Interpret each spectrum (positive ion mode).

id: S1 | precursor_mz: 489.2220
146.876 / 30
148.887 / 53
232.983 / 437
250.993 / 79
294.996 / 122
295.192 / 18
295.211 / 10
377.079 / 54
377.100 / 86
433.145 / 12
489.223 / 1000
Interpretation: Formula candidates: C21H39NaO9P+ (score 0.40, explains 57%). Retention 2.3 min.

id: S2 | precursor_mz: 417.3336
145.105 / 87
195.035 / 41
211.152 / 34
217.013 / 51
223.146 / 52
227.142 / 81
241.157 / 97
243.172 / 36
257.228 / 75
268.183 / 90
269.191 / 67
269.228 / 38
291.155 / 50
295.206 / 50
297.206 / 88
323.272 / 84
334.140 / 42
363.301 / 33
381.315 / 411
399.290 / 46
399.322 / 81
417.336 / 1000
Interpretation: Ion formula probably C27H45O3+. Retention 2.3 min.

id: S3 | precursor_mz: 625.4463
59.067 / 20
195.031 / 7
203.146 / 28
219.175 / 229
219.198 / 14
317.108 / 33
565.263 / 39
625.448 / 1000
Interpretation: Ion formula probably C39H61O6+. Retention 2.5 min.
Ranked candidates for C39H60O6 [M+H]+: CC(=O)OC(C)C(Cc1cc(C(C)(C)C)c(O)c(C(C)(C)C)c1)(Cc1cc(C(C)(C)C)c(O)c(C(C)(C)C)c1)C(C)OC(C)=O: 16%; CC(C)(COC(=O)CCc1cc(C(C)(C)C)c(O)c(C(C)(C)C)c1)COC(=O)CCc1cc(C(C)(C)C)c(O)c(C(C)(C)C)c1: 6%; not listed: 78%
Annotated peaks: 625.448 = precursor; 219.175 = C15H23O+

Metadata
Species: Homo sapiens
Study design: Plasma from obese breast cancer survivors in a clinical weight loss study (low carbohydrate or low fat diet) was profiled by LC-MS, alongside rat plasma and mammary fat pad tissue from a parallel weight loss model.
Method: QTOF positive mode
Material: plasma
Dataset: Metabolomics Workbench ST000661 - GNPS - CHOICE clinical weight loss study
